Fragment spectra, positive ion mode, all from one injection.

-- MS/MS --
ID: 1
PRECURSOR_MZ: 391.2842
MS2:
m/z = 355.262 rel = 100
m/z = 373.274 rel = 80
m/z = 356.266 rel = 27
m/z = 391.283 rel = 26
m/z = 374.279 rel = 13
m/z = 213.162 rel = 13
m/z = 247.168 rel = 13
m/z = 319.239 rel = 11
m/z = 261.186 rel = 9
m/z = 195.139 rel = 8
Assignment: Composition C24H39O4+; not identified further. A better scan would help confirm this. Eluted at 292 s.
Peak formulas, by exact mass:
  195.139 C12H19O2+ (C12H20O2 lost)
  355.262 C24H35O2+ (2 H2O lost)
  373.274 C24H37O3+ (H2O lost)
  391.283 C24H39O4+ precursor

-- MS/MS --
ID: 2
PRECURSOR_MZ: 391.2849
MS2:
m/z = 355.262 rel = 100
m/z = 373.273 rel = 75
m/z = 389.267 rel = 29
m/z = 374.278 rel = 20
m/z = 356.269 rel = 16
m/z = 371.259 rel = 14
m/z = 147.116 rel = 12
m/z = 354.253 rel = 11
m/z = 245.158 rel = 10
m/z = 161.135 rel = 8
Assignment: Composition C24H39O4+; not identified further. A better scan would help confirm this. Eluted at 292 s.
Peak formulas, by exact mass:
  147.116 C11H15+
  355.262 C24H35O2+ (2 H2O lost)
  373.273 C24H37O3+ (H2O lost)

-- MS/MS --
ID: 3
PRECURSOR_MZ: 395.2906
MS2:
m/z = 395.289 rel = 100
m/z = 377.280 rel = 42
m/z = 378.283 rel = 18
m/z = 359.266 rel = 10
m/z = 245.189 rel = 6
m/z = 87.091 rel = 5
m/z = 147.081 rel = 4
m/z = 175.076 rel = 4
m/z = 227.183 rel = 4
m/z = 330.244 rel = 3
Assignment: Composition C22H39N2O4+; not identified further. A better scan would help confirm this. Eluted at 296 s.
Peak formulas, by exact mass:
  87.091 C4H11N2+
  175.076 C11H11O2+
  330.244 C21H32NO2+ (CH7NO2 lost)
  377.280 C22H37N2O3+ (H2O lost)
  395.289 C22H39N2O4+ precursor

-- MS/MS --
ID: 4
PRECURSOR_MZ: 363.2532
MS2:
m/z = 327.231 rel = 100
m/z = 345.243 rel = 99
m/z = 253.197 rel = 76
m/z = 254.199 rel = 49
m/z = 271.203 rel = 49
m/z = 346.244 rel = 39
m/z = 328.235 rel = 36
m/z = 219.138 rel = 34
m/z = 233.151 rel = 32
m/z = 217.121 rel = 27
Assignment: Likely formula C22H34O4 ([M+H]+, ion C22H35O4+). Eluted at 297 s.

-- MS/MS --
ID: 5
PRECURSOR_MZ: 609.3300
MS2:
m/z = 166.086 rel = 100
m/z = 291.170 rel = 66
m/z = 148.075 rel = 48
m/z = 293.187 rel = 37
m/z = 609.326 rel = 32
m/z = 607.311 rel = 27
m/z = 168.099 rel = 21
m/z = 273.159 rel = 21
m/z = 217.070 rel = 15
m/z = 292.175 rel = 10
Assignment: Likely formula C33H44N4O7 ([M+H]+, ion C33H45N4O7+). Eluted at 297 s.
Peak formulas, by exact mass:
  166.086 C9H12NO2+
  217.070 C9H13O6+
  273.159 C16H21N2O2+
  291.170 C16H23N2O3+
  293.187 C16H25N2O3+
  609.326 C33H45N4O7+ precursor
Chance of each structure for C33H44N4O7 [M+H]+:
  CCC1=C(C)C(Cc2[nH]c(Cc3[nH]c(CC4NC(=O)C(C)=C4CCO)c(C)c3CCC(=O)O)c(CCC(=O)O)c2C)NC1=O, p=6%
  CCC1C(=O)NC(Cc2[nH]c(Cc3[nH]c(C=C4NC(=O)C(C)C4CC)c(C)c3CCC(=O)O)c(CCC(=O)O)c2C)C1=CO, p=5%
  CCC1=C(C)C(O)(Cc2[nH]c(Cc3[nH]c(C=C4NC(=O)C(C)C4CC)c(C)c3CCC(=O)O)c(CCC(=O)O)c2C)NC1=O, p=4%
  other, p=85%

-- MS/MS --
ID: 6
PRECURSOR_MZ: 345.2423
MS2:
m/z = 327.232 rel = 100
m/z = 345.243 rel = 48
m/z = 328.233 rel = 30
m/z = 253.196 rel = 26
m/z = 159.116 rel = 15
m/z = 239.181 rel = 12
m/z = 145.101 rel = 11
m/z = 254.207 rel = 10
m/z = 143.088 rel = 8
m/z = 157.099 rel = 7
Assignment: Composition C22H33O3+; not identified further. A better scan would help confirm this. Eluted at 298 s.
Peak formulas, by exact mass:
  145.101 C11H13+
  159.116 C12H15+ (C10H18O3 lost)
  327.232 C22H31O2+ (H2O lost)
  345.243 C22H33O3+ precursor

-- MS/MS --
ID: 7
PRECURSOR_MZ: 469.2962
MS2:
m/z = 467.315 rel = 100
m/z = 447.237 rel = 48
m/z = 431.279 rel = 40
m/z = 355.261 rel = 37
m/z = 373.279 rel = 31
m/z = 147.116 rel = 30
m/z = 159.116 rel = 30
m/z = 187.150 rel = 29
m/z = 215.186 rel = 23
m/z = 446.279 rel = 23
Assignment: Small ions: 159.116 C12H15+. Eluted at 303 s.

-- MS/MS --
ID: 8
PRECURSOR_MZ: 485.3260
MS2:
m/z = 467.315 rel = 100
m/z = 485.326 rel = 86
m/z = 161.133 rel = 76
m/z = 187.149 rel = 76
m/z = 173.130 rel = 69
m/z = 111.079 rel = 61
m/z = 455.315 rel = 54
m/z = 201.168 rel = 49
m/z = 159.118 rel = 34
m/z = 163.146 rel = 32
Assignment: Composition C30H45O5+; not identified further. Eluted at 303 s.

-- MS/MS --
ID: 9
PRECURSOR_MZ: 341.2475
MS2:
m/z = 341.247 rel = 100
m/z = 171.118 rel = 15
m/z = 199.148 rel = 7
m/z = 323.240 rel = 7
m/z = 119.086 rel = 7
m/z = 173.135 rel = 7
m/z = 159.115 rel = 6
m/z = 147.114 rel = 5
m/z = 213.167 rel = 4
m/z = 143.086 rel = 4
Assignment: Composition C23H33O2+; not identified further. May be an in-source fragment. Eluted at 304 s.

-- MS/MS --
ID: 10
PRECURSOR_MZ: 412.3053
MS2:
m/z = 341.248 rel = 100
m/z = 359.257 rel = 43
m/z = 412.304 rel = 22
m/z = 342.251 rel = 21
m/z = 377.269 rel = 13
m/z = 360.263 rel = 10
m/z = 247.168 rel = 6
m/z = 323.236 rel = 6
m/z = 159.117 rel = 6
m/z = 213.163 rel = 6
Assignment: Tentatively Norcholic acid, CC(CC(=O)O)C1CCC2C3C(O)CC4CC(O)CCC4(C)C3CC(O)C12C (C23H38O5, [M+NH4]+). Class: Steroids and steroid derivatives. Eluted at 304 s.
Peak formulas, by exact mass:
  159.117 C12H15+
  213.163 C16H21+ (C7H21NO5 lost)
  323.236 C23H31O+ (H11NO4 lost)
  341.248 C23H33O2+ (H9NO3 lost)
  359.257 C23H35O3+ (2 H2O + NH3 lost)
  377.269 C23H37O4+ (H2O + NH3 lost)
  412.304 C23H42NO5+ precursor
Chance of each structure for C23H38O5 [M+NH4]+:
  Norcholic acid, CC(CC(=O)O)C1CCC2C3C(O)CC4CC(O)CCC4(C)C3CC(O)C12C, p=59%
  CC(CCC(=O)O)C1CCC2C1C(O)CC1C2C(O)CC2CC(O)CCC21C, p=6%
  Noravicholic acid, CC(CC(=O)O)C1C(O)CC2C3C(O)CC4CC(O)CCC4(C)C3CCC21C, p=5%
  other, p=30%

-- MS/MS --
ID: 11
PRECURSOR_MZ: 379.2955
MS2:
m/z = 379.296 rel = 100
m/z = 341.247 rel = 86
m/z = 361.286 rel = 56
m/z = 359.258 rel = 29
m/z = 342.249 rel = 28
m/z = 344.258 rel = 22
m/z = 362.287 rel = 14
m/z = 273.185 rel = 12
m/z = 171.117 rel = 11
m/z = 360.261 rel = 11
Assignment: Ion formula probably C22H39N2O3+. A better scan would help confirm this. Eluted at 305 s.

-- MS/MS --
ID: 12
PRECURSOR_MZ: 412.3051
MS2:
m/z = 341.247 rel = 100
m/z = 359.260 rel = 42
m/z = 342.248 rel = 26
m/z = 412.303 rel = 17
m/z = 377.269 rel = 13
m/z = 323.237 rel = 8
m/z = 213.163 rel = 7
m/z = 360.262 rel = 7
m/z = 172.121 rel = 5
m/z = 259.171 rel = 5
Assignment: Tentatively Norcholic acid, CC(CC(=O)O)C1CCC2C3C(O)CC4CC(O)CCC4(C)C3CC(O)C12C (C23H38O5, [M+NH4]+). A better scan would help confirm this. Eluted at 306 s.
Peak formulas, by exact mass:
  213.163 C16H21+ (C7H21NO5 lost)
  323.237 C23H31O+ (H11NO4 lost)
  341.247 C23H33O2+ (H9NO3 lost)
  377.269 C23H37O4+ (H2O + NH3 lost)
  412.303 C23H42NO5+ precursor
Chance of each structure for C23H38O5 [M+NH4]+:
  Norcholic acid, CC(CC(=O)O)C1CCC2C3C(O)CC4CC(O)CCC4(C)C3CC(O)C12C, p=56%
  CC(CCC(=O)O)C1CCC2C1C(O)CC1C2C(O)CC2CC(O)CCC21C, p=5%
  Noravicholic acid, CC(CC(=O)O)C1C(O)CC2C3C(O)CC4CC(O)CCC4(C)C3CCC21C, p=4%
  other, p=35%

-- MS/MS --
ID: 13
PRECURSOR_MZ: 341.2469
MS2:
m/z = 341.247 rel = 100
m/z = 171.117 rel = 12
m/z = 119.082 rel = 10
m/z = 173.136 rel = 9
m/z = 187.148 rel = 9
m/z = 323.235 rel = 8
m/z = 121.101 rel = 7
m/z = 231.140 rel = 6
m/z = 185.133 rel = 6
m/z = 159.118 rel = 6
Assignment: Composition C23H33O2+; not identified further. A better scan would help confirm this. Eluted at 306 s.

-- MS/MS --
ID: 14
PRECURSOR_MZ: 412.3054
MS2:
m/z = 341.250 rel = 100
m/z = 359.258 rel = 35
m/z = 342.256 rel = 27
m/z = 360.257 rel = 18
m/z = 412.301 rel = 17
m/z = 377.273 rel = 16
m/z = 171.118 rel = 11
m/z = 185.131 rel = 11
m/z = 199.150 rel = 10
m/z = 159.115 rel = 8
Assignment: Composition C23H42NO5+; not identified further. A better scan would help confirm this. Eluted at 307 s.

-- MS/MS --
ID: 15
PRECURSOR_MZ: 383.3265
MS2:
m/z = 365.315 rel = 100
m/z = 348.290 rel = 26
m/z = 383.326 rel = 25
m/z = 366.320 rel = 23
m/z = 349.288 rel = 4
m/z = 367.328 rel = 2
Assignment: Likely formula C22H42N2O3 ([M+H]+, ion C22H43N2O3+). Eluted at 307 s.

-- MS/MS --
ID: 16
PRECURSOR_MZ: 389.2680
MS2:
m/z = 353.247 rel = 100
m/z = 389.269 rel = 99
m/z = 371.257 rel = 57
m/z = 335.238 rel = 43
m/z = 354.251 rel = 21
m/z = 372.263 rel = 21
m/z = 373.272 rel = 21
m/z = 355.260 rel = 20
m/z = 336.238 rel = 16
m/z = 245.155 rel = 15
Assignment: Tentatively 7-Ketodeoxycholic acid, CC(CCC(=O)O)C1CCC2C3C(=O)CC4CC(O)CCC4(C)C3CC(O)C12C (C24H38O5, [M+H-H2O]+). Eluted at 308 s.
Peak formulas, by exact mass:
  353.247 C24H33O2+ (2 H2O lost)
  371.257 C24H35O3+ (H2O lost)
  389.269 C24H37O4+ precursor
Chance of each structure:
  7-Ketodeoxycholic acid, CC(CCC(=O)O)C1CCC2C3C(=O)CC4CC(O)CCC4(C)C3CC(O)C12C as [M+H-H2O]+, p=69%
  CC(CCC(=O)O)C1CCC2C3=CCC4CC(O)CCC4(C)C3=CC(O)C21C as [M+H]+, p=4%
  other, p=27%

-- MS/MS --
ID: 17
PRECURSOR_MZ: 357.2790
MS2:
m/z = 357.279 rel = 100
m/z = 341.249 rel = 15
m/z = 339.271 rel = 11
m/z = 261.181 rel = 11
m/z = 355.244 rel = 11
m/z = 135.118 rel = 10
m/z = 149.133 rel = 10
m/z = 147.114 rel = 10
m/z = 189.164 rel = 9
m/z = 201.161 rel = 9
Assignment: Composition C24H37O2+; not identified further. Eluted at 309 s.

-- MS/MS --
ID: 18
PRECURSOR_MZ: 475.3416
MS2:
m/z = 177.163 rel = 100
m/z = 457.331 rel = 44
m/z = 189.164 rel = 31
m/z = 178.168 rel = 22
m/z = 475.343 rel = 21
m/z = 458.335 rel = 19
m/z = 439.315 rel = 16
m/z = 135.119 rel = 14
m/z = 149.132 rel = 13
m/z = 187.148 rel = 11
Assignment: Ion formula probably C29H47O5+. A better scan would help confirm this. Eluted at 309 s.
Peak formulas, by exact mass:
  149.132 C11H17+
  177.163 C13H21+
  187.148 C14H19+
  189.164 C14H21+
  457.331 C29H45O4+ (H2O lost)
  475.343 C29H47O5+ precursor

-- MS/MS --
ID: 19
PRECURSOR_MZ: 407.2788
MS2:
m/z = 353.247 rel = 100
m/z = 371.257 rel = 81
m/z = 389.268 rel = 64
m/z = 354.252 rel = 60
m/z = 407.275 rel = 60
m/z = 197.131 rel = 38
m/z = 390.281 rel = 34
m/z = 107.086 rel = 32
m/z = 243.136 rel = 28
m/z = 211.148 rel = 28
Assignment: Losses from the precursor: H2O to 389.268, 2 H2O to 371.257, 3 H2O to 353.247. Eluted at 310 s.

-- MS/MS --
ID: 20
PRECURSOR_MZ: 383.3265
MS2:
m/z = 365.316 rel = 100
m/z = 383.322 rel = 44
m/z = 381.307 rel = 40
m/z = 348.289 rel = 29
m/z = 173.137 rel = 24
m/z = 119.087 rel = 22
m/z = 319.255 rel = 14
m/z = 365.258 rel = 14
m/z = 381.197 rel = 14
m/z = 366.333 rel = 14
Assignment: Ion formula probably C22H43N2O3+. Eluted at 310 s.

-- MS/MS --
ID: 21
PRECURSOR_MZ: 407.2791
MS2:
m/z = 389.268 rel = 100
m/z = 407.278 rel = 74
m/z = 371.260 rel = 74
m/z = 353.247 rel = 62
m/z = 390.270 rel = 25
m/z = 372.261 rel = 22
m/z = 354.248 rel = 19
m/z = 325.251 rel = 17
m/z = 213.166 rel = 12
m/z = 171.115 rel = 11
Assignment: Composition C24H39O5+; not identified further. A better scan would help confirm this. Eluted at 311 s.

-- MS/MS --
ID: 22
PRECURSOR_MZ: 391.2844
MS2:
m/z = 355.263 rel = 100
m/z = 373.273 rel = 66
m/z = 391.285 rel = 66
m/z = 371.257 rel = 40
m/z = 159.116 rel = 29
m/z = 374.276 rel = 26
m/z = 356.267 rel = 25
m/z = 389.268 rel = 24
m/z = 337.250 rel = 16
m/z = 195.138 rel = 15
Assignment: Tentatively cholic acid, CC(CCC(=O)O)C1CCC2C3C(O)CC4CC(O)CCC4(C)C3CC(O)C12C or a related isomer (C24H40O5, [M+H-H2O]+). Eluted at 312 s.
Peak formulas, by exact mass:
  159.116 C12H15+
  195.138 C12H19O2+ (C12H20O2 lost)
  355.263 C24H35O2+ (2 H2O lost)
  373.273 C24H37O3+ (H2O lost)
  391.285 C24H39O4+ precursor
Chance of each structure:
  3beta-Hydroxy-11-oxo-5beta-cholan-24-oic Acid, CC(CCC(=O)O)C1CCC2C3CCC4CC(O)CCC4(C)C3C(=O)CC12C as [M+H]+, p=6%
  cholic acid, CC(CCC(=O)O)C1CCC2C3C(O)CC4CC(O)CCC4(C)C3CC(O)C12C as [M+H-H2O]+, p=4%
  3a,7k-chenodeoxy-cholic-acid, CC(CCC(=O)O)C1CCC2C3C(=O)CC4CC(O)CCC4(C)C3CCC12C as [M+H]+, p=4%
  other, p=86%

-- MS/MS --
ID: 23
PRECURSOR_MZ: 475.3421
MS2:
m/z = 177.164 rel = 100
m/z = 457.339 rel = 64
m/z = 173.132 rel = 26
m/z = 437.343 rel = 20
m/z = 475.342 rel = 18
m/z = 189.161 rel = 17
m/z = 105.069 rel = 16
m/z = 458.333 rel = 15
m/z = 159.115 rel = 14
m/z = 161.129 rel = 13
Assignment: Ion formula probably C29H47O5+. A better scan would help confirm this. Eluted at 312 s.

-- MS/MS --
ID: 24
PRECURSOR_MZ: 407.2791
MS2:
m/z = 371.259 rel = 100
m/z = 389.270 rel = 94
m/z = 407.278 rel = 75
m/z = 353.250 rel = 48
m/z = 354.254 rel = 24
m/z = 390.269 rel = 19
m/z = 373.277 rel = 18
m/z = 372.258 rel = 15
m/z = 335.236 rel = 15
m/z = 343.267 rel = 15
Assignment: Composition C24H39O5+; not identified further. A better scan would help confirm this. Eluted at 313 s.
Peak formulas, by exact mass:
  335.236 C24H31O+ (H8O4 lost)
  354.254 C24H34O2+•
  371.259 C24H35O3+ (2 H2O lost)
  389.270 C24H37O4+ (H2O lost)
  407.278 C24H39O5+ precursor

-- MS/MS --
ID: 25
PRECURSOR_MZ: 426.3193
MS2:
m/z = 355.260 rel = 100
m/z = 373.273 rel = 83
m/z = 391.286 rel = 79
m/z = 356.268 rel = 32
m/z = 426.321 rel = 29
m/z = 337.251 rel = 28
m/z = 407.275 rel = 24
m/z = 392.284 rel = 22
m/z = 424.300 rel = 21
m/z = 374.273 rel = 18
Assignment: Composition C24H44NO5+; not identified further. A better scan would help confirm this. Eluted at 313 s.

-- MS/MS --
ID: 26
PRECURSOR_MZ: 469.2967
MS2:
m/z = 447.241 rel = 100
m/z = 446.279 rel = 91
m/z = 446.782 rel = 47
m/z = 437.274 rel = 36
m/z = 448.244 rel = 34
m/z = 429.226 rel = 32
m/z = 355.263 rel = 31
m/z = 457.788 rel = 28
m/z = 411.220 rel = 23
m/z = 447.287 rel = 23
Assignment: Not annotated. Eluted at 313 s.

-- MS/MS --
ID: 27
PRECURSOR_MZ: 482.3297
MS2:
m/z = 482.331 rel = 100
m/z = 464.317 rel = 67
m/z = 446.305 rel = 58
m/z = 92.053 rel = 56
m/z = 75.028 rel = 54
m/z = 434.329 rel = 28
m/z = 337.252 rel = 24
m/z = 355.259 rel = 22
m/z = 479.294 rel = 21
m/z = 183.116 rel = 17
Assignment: Composition C27H48NO4S+; not identified further. A better scan would help confirm this. Eluted at 315 s.

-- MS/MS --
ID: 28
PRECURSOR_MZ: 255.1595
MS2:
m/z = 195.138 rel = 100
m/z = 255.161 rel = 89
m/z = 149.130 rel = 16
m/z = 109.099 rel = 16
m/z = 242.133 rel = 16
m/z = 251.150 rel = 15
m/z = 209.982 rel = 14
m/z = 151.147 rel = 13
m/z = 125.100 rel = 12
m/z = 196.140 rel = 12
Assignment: Tentative formulas, best first: C14H23O4+, score 0.11. Losses from the precursor: C2H4O2 to 195.138. Eluted at 316 s.

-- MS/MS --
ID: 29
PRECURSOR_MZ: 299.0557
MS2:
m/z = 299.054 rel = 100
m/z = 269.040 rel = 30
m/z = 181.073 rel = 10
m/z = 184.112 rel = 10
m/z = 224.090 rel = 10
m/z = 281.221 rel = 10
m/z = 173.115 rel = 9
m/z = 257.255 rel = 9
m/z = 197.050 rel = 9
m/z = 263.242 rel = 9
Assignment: Ion formula probably C16H11O6+. A better scan would help confirm this. Eluted at 318 s.

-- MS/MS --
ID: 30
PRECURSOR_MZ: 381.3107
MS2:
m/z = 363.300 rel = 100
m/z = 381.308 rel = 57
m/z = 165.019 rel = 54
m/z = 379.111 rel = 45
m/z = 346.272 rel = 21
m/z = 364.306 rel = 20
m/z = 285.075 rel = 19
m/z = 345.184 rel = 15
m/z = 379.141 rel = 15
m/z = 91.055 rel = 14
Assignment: Losses from the precursor: H2O to 363.300. Eluted at 320 s.

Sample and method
Organism: Mus musculus
Acquired on: maXis
Preparation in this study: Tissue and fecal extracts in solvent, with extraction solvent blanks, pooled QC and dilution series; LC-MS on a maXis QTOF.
Dataset: CalTech murine model autism study
Tags: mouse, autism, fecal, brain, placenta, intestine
